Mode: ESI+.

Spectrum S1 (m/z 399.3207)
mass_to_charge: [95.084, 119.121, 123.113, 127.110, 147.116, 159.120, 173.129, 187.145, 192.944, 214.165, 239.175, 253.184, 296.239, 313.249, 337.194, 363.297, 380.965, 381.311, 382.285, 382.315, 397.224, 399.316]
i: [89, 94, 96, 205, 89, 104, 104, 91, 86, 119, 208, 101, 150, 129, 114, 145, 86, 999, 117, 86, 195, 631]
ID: Formula candidates: C22H43N2O4+ 0.88. The first would be C22H42N2O4 as [M+H]+. If C22H43N2O4+: assigned ions: 381.311 C22H41N2O3+, 313.249 C17H33N2O3+, 296.239 C21H30N+, 239.175 C13H23N2O2+, 187.145 C9H19N2O2+, 173.129 C8H17N2O2+, 147.116 C11H15+, 95.084 C7H11+. Precursor loses H2O to 381.311, 2 H2O to 363.297. RT = 276 s

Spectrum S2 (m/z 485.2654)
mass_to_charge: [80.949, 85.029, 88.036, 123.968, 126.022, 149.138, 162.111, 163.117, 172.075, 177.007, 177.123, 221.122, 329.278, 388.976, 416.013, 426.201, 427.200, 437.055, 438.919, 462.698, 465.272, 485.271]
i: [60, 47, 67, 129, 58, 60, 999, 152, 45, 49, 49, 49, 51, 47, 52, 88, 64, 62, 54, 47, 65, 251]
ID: Ion formula probably C23H43NaO7P+. This ion alone may not settle the call. Some main peaks are unassigned, so the spectrum may be mixed. RT = 291 s

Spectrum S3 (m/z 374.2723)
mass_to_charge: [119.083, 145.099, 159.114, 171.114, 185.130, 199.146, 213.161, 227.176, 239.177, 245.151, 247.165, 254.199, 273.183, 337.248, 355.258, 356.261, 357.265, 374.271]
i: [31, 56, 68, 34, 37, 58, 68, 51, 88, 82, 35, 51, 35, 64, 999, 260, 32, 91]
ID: Ion formula probably C23H36NO3+. This scan alone may not settle the call. Some main peaks are unassigned, so the spectrum may be mixed. RT = 271 s

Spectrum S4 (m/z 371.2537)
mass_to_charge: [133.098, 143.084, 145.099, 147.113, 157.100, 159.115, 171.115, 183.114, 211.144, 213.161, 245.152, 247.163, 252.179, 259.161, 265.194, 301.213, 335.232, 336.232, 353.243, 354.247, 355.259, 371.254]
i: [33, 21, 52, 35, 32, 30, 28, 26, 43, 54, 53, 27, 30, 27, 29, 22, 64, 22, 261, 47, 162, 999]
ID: Ion formula probably C19H35N2O5+. This scan alone may not settle the call. (p = 0.74). RT = 270 s.
Annotated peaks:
133.098 = C5H13N2O2+
147.113 = C6H15N2O2+
157.100 = C12H13+
183.114 = C9H15N2O2+
211.144 = C11H19N2O2+
213.161 = C11H21N2O2+
245.152 = C16H21O2+
252.179 = C11H26NO5+
301.213 = C15H29N2O4+ (loss of C4H6O)
335.232 = C19H31N2O3+ (loss of 2 H2O)
353.243 = C19H33N2O4+ (loss of H2O)
371.254 = C19H35N2O5+ precursor

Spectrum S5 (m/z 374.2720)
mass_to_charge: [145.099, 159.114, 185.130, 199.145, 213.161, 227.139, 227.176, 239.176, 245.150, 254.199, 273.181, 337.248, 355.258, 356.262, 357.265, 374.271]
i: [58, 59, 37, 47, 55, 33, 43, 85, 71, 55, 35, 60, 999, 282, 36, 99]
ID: Ion formula probably C23H36NO3+. This scan alone may not settle the call. Some main peaks are unassigned, so the spectrum may be mixed. RT = 273 s

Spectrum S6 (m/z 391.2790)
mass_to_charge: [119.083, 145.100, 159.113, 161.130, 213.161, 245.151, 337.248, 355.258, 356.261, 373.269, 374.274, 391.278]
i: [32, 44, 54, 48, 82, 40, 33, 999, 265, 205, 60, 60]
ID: Formula candidates: C19H39N2O6+ 0.38. Precursor loses H2O to 373.269, 2 H2O to 355.258. RT = 273 s

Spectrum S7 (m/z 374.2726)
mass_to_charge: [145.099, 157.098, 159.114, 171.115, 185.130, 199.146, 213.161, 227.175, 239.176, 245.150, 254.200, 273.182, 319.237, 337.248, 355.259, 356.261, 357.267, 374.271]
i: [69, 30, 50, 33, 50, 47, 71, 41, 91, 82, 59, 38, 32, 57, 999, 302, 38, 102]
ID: Ion formula probably C23H36NO3+. This scan alone may not settle the call. Some main peaks are unassigned, so the spectrum may be mixed. RT = 274 s

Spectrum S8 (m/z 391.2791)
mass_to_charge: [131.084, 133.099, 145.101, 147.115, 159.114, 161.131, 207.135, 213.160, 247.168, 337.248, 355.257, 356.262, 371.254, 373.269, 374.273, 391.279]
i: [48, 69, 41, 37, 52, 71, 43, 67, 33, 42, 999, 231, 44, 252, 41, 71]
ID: Formula candidates: C19H39N2O6+ 0.40. Precursor loses H2O to 373.269, 2 H2O to 355.257. RT = 272 s

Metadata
Source: Homo sapiens
Acquired on: impact
Preparation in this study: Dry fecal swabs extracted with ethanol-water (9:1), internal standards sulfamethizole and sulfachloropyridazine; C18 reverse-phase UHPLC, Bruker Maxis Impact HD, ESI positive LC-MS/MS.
Run details: clinical group: healthy; method: C18 reverse phase, ESI positive, Maxis Impact HD; material: feces; time: day 2; extract: ethanol-water (9:1)
Data set: Malawi Legume Study
Repository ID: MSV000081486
